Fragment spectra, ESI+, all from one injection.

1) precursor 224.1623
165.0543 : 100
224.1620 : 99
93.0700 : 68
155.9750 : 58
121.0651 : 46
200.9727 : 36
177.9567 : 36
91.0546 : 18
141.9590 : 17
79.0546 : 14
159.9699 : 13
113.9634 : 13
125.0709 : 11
The ion is C11H23NNaO2+. Another ion of the same compound would help confirm this. RT = 6.0 min

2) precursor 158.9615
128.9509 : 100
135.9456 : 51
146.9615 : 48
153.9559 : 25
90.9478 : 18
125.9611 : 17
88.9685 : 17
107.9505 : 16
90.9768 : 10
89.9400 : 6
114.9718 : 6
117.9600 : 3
Likely inorganic or metal-containing ion. RT = 6.0 min

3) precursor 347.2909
315.2645 : 100 [C17H35N2O3+ (CH4O lost)]
88.0758 : 73 [C4H10NO+]
242.2117 : 45 [C14H28NO2+]
106.0865 : 19 [C4H12NO2+]
210.1857 : 14
95.0856 : 3
Best ion formula, uncertain: C18H39N2O4+. RT = 6.2 min

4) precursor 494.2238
331.1389 : 100 [C15H23O8+]
185.0809 : 94 [C9H13O4+]
203.0917 : 62 [C9H15O5+]
111.0441 : 37 [C6H7O2+]
129.0546 : 28 [C6H9O3+]
313.1282 : 18 [C15H21O7+]
101.0598 : 18 [C5H9O2+]
147.0658 : 5 [C6H11O4+]
89.0597 : 4
83.0495 : 4
186.1546 : 3
[M+NH4]+ of C21H32O12; best candidate, uncertain: O=C(O)CCCCC(=O)OCC(COC(=O)CCCCC(=O)O)OC(=O)CCCCC(=O)O. RT = 6.4 min.
Structure candidates for C21H32O12 [M+NH4]+, most likely first: O=C(O)CCCCC(=O)OCC(COC(=O)CCCCC(=O)O)OC(=O)CCCCC(=O)O 0.70 | other 0.30

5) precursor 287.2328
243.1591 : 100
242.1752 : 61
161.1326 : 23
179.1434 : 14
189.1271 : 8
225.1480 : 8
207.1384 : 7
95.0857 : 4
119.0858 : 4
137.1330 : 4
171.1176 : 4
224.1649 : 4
Mass differences fit C2H7N to 242.1752. RT = 6.5 min

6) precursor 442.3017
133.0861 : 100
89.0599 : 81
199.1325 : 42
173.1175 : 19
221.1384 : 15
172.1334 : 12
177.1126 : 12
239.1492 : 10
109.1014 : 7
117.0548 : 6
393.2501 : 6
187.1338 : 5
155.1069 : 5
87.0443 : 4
Ranked ion formulas (unconfirmed): C20H44NO9+ (97% of fragment height). Assuming C20H44NO9+: assigned ions: 393.2501 C19H37O8+, 239.1492 C10H23O6+, 221.1384 C10H21O5+, 199.1325 C11H19O3+, 187.1338 C10H19O3+, 177.1126 C8H17O4+, 173.1175 C9H17O3+, 172.1334 C9H18NO2+, 155.1069 C9H15O2+, 133.0861 C6H13O3+, 117.0548 C5H9O3+, 109.1014 C8H13+, 89.0599 C4H9O2+, 87.0443 C4H7O2+. RT = 6.6 min

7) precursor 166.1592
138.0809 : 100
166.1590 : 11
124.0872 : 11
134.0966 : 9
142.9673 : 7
Best ion formula, uncertain: C11H20N+. Possibly formed in the source. Some main peaks are unassigned, so the spectrum may be mixed. RT = 6.7 min

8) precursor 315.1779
149.0600 : 100 [C9H9O2+]
315.1778 : 28 [C14H28NaO6+ precursor]
105.0337 : 12 [C7H5O+]
195.9661 : 7
288.0538 : 7
285.7029 : 7
143.0428 : 7
274.8386 : 7
187.1113 : 6 [C13H15O+]
Best ion formula, uncertain: C14H28NaO6+. RT = 6.7 min.
Structure candidates for C14H28O6 [M+Na]+, most likely first: Octyl beta-D-glucopyranoside, CCCCCCCCOC1OC(CO)C(O)C(O)C1O 0.30 | other 0.70

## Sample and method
Acquired on: Q-Exactive
Method: Q-Exactive LC-MS/MS
Run type: blank
Title: DOM Scripps Pier - 02162016
